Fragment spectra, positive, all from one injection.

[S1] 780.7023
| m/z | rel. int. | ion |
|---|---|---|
| 88.1126 | 122 |  |
| 184.0735 | 125 | C9H12O4+• |
| 519.4404 | 145 |  |
| 523.4692 | 124 | C33H63O4+ |
| 549.4855 | 226 | C35H65O4+ |
| 551.4976 | 124 |  |
| 577.5165 | 901 | C37H69O4+ |
| 640.6274 | 180 | C40H82NO4+ loss of C8H12O2 |
| 745.6222 | 127 |  |
| 776.6821 | 999 |  |
Interpretation: The ion is C48H94NO6+. Likely class: Glycerolipids. Retention time: 9.3 min.

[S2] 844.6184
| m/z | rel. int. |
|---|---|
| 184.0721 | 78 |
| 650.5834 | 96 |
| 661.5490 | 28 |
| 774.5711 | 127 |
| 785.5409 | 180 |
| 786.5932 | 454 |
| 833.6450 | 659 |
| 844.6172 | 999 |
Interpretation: Ion formula probably C48H88NNaO7P+. Another ion of the same compound would help confirm this. Retention time: 7.7 min.

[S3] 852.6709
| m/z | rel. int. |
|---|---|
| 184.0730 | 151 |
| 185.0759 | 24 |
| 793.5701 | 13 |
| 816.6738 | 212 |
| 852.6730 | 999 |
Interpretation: Ion formula probably C50H93NO7P+. The selected precursor is its M+2 isotope peak. Retention time: 8.0 min.

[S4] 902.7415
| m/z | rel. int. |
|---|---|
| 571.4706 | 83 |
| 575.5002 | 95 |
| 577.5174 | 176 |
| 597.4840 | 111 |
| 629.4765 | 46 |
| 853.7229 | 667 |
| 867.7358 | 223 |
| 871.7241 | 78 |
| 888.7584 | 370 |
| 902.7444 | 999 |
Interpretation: Ion formula probably C55H100NO8+. The call may need more than this one scan. Retention time: 9.2 min.

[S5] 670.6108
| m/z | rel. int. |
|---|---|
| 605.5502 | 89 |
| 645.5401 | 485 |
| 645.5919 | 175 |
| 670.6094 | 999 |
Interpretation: The ion is C42H81NNaO3+. Another ion of the same compound would help confirm this. Retention time: 8.6 min.

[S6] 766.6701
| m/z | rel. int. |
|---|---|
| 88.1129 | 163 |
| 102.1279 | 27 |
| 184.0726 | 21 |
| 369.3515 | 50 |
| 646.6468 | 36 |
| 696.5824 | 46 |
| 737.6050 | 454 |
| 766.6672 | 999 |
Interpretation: Low-mass fragments fit 102.1279 C6H16N+, 88.1129 C5H14N+. Retention time: 9.1 min.

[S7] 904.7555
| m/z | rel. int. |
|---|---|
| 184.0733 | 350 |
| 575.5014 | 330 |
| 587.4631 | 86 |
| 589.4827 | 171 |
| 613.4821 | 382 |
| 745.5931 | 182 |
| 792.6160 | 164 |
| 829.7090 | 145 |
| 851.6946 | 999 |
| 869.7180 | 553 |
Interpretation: Neutral losses: H2O + NH3 to 869.7180. Retention time: 8.6 min.

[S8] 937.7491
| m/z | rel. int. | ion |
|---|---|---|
| 574.4863 | 7 |  |
| 599.5007 | 21 |  |
| 600.5042 | 28 |  |
| 601.5129 | 8 |  |
| 602.5187 | 15 |  |
| 622.4884 | 7 |  |
| 879.7295 | 66 |  |
| 902.7287 | 100 |  |
| 914.7532 | 116 | C57H102O8+• |
| 937.7452 | 999 | C57H102NaO8+ (precursor) |
Interpretation: Ion formula probably C57H102NaO8+. Retention time: 8.9 min.

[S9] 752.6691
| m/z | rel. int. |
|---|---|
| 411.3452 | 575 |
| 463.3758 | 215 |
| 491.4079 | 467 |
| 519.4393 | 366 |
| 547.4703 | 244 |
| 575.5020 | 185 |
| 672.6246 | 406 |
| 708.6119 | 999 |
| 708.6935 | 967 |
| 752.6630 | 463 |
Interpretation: Unknown. Retention time: 8.9 min.

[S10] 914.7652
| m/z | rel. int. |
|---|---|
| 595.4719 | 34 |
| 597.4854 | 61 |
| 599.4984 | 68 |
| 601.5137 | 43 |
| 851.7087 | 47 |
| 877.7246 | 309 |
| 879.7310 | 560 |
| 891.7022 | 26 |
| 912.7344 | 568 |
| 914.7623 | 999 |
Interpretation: Ion formula probably C57H102NO7+. The selected precursor is its M+2 isotope peak. Retention time: 8.9 min.

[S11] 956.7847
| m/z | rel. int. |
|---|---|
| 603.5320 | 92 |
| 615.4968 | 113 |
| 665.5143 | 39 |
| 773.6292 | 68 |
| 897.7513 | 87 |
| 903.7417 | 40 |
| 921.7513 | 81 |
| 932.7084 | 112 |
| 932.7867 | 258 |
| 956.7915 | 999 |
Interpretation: Neutral losses: H2O + NH3 to 921.7513. Retention time: 8.9 min.

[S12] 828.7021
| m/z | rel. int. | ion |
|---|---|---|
| 501.3953 | 62 | C32H53O4+ |
| 527.4095 | 96 | C34H55O4+ |
| 531.4411 | 70 | C34H59O4+ |
| 533.4532 | 63 |  |
| 577.5165 | 279 | C37H69O4+ |
| 599.4985 | 56 |  |
| 795.6442 | 470 |  |
| 800.6735 | 423 | C50H90NO6+ loss of C2H4 |
| 811.6798 | 68 | C52H91O6+ loss of NH3 |
| 828.7046 | 999 | C52H94NO6+ (precursor) |
Interpretation: Ion formula probably C52H94NO6+. Retention time: 9.7 min.

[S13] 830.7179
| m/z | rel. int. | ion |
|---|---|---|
| 523.4614 | 44 |  |
| 533.4554 | 103 | C34H61O4+ |
| 535.4700 | 107 | C34H63O4+ |
| 549.4792 | 51 | C34H63NO4+• |
| 559.4691 | 68 | C36H63O4+ |
| 571.4686 | 57 |  |
| 573.4850 | 71 | C37H65O4+ |
| 813.6914 | 68 |  |
| 820.7302 | 246 |  |
| 830.7195 | 999 | C52H96NO6+ (precursor) |
Interpretation: The ion is C52H96NO6+. Retention time: 9.9 min.

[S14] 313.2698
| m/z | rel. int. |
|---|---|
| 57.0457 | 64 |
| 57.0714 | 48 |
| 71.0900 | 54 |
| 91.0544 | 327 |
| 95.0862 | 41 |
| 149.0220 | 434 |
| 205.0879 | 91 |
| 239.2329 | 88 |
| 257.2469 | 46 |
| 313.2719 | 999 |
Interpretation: Low-mass fragments fit 95.0862 C7H11+, 91.0544 C7H7+, 57.0457 C2H5N2+. Retention time: 8.1 min.

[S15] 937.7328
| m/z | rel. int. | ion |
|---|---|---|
| 184.0731 | 51 | C5H15NO4P+ |
| 579.5327 | 27 | C37H71O4+ |
| 619.5245 | 359 |  |
| 850.6680 | 26 | C50H93NO7P+ loss of C4H9NO |
| 878.6927 | 38 |  |
| 879.6992 | 490 | C51H96N2O7P+ loss of C3H6O |
| 937.7376 | 999 | C54H102N2O8P+ (precursor) |
Interpretation: Probably PC 46:5, C54H98NO8P, as [M+NH4]+. Retention time: 8.5 min.

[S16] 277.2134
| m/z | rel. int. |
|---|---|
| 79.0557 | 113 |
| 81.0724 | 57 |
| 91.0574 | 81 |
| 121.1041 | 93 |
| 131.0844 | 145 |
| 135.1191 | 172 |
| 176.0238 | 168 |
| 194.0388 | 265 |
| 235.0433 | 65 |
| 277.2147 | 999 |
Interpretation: No annotation. Retention time: 9.5 min.

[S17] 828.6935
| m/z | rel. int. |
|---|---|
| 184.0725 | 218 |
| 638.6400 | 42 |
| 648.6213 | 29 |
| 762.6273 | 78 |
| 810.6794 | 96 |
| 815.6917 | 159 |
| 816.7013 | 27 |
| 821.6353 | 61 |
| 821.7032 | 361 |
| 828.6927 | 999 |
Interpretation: Ion formula probably C47H95N3O6P+. Retention time: 8.3 min.

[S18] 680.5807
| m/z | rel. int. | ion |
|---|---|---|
| 59.0621 | 156 |  |
| 264.2684 | 959 | C18H34N+ |
| 282.2792 | 136 | C18H36NO+ |
| 383.3136 | 186 | C23H43O4+ |
| 575.5012 | 128 | C37H67O4+ loss of C4H11NO2 |
| 612.6043 | 132 |  |
| 630.6157 | 999 |  |
| 648.6284 | 130 |  |
| 663.4523 | 175 |  |
| 680.5790 | 752 | C41H78NO6+ (precursor) |
Interpretation: Ion formula probably C41H78NO6+. Retention time: 8.5 min.

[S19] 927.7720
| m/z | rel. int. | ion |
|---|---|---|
| 59.0623 | 19 |  |
| 102.1284 | 36 | C6H16N+ |
| 184.0731 | 19 | C9H12O4+• |
| 523.4675 | 12 |  |
| 551.4995 | 34 |  |
| 769.5900 | 10 |  |
| 810.5971 | 101 |  |
| 810.6624 | 89 | C51H88NO6+ loss of C6H15NO |
| 810.7452 | 140 |  |
| 927.7762 | 999 | C57H103N2O7+ (precursor) |
Interpretation: Ion formula probably C57H103N2O7+. Another ion of the same compound would help confirm this. Retention time: 9.8 min.

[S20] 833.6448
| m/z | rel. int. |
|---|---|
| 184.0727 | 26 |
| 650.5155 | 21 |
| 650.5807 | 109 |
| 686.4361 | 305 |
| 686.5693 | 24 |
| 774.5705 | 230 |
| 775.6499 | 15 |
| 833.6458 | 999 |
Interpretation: Ion formula probably C47H91N2NaO6P+. Another ion of the same compound would help confirm this. Retention time: 7.7 min.

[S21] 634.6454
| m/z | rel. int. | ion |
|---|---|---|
| 266.2829 | 202 | C18H36N+ |
| 284.2956 | 50 | C18H38NO+ |
| 363.1679 | 36 |  |
| 368.3904 | 73 | C24H50NO+ |
| 419.2242 | 19 |  |
| 475.2951 | 29 |  |
| 478.3876 | 79 |  |
| 492.4050 | 95 |  |
| 616.6365 | 188 | C42H82NO+ loss of H2O |
| 634.6475 | 999 | C42H84NO2+ (precursor) |
Interpretation: Ion formula probably C42H84NO2+. This scan alone may not settle the call. Retention time: 9.1 min.

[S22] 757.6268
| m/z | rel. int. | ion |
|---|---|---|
| 453.3904 | 106 | C26H54NaO4+ |
| 467.4069 | 44 |  |
| 479.4057 | 115 | C28H56NaO4+ |
| 493.4229 | 75 |  |
| 507.4385 | 51 |  |
| 535.4688 | 52 | C32H64NaO4+ |
| 563.5013 | 82 |  |
| 577.5184 | 69 |  |
| 752.6744 | 386 |  |
| 757.6268 | 999 | C46H86NaO6+ (precursor) |
Interpretation: Ion formula probably C46H86NaO6+. Retention time: 9.7 min.

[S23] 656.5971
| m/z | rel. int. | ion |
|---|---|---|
| 149.0242 | 44 | C8H5O3+ |
| 271.2255 | 70 | C16H31O3+ |
| 369.3507 | 999 | C27H45+ |
| 413.2659 | 148 |  |
| 436.3413 | 48 |  |
| 439.3776 | 43 |  |
| 639.5677 | 69 | C43H75O3+ loss of NH3 |
| 656.5903 | 225 |  |
Interpretation: Likely formula C43H74O3 ([M+NH4]+, ion C43H78NO3+). Retention time: 9.6 min.

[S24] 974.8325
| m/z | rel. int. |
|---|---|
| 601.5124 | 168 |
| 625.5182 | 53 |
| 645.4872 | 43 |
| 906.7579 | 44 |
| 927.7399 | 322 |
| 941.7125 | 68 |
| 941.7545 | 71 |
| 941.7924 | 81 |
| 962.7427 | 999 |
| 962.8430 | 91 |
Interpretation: Ion formula probably C60H112NO8+. Some main peaks are unassigned, so the spectrum may be mixed. Retention time: 9.2 min.

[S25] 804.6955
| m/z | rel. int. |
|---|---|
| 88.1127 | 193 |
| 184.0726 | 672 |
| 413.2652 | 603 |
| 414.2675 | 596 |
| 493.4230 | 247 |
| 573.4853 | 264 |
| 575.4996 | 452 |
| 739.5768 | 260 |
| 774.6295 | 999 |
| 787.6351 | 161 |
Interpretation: Low-mass fragments fit 88.1127 C5H14N+. Retention time: 9.1 min.

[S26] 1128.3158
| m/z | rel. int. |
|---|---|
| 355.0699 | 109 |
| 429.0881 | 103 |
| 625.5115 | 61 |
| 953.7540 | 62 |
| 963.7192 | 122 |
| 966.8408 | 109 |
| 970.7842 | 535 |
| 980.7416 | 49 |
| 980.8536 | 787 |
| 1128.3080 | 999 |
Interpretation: Reads as siloxane background ion. This scan alone may not settle the call. Retention time: 10.2 min.

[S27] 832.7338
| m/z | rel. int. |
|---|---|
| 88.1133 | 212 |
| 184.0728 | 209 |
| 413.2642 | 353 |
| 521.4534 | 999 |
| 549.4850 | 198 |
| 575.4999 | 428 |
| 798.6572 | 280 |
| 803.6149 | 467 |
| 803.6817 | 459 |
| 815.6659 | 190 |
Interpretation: Ion formula probably C52H98NO6+. The call may need more than this one scan. Retention time: 9.4 min.

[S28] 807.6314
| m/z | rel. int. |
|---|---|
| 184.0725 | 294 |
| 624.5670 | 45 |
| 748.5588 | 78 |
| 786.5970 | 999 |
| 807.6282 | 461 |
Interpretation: The ion is C45H89N2NaO6P+. Retention time: 7.7 min.

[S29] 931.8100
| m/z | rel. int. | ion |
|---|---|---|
| 59.0620 | 38 |  |
| 575.5031 | 39 |  |
| 599.4990 | 598 | C34H67N2O6+ |
| 601.5148 | 545 | C34H69N2O6+ |
| 623.5002 | 39 | C36H67N2O6+ |
| 871.6253 | 56 |  |
| 890.7708 | 44 |  |
| 893.7190 | 166 |  |
| 910.7451 | 699 |  |
| 931.7986 | 999 | C57H107N2O7+ (precursor) |
Interpretation: Ion formula probably C57H107N2O7+. Another ion of the same compound would help confirm this. Retention time: 9.7 min.

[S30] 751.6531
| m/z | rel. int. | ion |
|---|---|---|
| 437.3601 | 95 |  |
| 439.3755 | 710 |  |
| 463.3742 | 107 | C24H51N2O6+ |
| 465.3915 | 74 |  |
| 491.4052 | 198 | C26H55N2O6+ |
| 519.4379 | 999 |  |
| 547.4681 | 233 | C30H63N2O6+ |
| 575.5004 | 135 |  |
| 736.6415 | 338 |  |
| 751.6508 | 101 | C45H87N2O6+ (precursor) |
Interpretation: Ion formula probably C45H87N2O6+. Another ion of the same compound would help confirm this. Retention time: 9.3 min.

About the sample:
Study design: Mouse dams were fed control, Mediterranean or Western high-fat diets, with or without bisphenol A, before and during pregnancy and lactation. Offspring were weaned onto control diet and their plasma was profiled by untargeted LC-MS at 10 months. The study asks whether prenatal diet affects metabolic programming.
Run type: pooled QC
Data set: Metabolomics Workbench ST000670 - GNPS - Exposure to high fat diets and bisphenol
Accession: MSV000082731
